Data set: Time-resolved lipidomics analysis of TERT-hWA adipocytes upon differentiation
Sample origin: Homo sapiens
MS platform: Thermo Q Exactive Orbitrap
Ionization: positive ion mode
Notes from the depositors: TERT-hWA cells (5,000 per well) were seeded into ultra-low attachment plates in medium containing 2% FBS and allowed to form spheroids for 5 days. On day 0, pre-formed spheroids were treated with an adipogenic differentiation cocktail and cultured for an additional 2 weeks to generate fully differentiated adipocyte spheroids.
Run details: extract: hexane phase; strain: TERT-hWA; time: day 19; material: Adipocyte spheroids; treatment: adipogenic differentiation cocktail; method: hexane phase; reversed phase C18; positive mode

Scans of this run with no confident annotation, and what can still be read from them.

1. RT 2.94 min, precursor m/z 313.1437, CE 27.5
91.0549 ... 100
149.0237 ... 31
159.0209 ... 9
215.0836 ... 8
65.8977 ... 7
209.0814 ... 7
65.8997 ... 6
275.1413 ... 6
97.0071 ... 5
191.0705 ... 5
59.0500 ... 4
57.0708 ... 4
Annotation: [M+H]+ of C19H20O4; probably Benzyl butyl phthalate, CCCCOC(=O)c1ccccc1C(=O)OCc1ccccc1 or a near isomer. Likely class: Benzene and substituted derivatives.
Ranked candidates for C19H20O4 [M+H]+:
- 0.83 Benzyl butyl phthalate, CCCCOC(=O)c1ccccc1C(=O)OCc1ccccc1
- 0.17 not listed

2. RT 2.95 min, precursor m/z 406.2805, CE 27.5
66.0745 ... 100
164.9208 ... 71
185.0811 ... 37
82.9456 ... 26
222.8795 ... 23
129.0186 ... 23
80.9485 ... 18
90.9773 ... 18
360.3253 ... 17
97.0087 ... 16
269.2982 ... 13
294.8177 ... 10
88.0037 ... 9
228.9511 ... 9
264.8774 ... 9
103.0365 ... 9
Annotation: Best ion formula, uncertain: C20H40NO7+. The call may need more than this one scan. Much of the strong signal is not assigned to this ion.

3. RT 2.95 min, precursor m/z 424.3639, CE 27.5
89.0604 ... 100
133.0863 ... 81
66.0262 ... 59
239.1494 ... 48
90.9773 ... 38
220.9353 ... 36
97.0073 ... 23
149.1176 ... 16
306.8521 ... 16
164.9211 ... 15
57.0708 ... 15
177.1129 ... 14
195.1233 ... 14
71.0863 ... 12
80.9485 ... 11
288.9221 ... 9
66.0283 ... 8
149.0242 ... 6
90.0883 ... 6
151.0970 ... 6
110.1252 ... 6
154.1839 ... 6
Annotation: [M+NH4]+ of C22H46O6; probably Laureth-5, CCCCCCCCCCCCOCCOCCOCCOCCOCCO or a near isomer. Likely class: Organooxygen compounds.
Ranked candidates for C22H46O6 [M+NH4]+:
- 0.45 Laureth-5, CCCCCCCCCCCCOCCOCCOCCOCCOCCO
- 0.17 CCCCCCCCCCC(C)OCCOCCOCCOCCOCCO
- 0.09 CCCCCCCCCC(CC)OCCOCCOCCOCCOCCO
- 0.04 CCCCCCCC(CCCC)OCCOCCOCCOCCOCCO
- 0.25 not listed
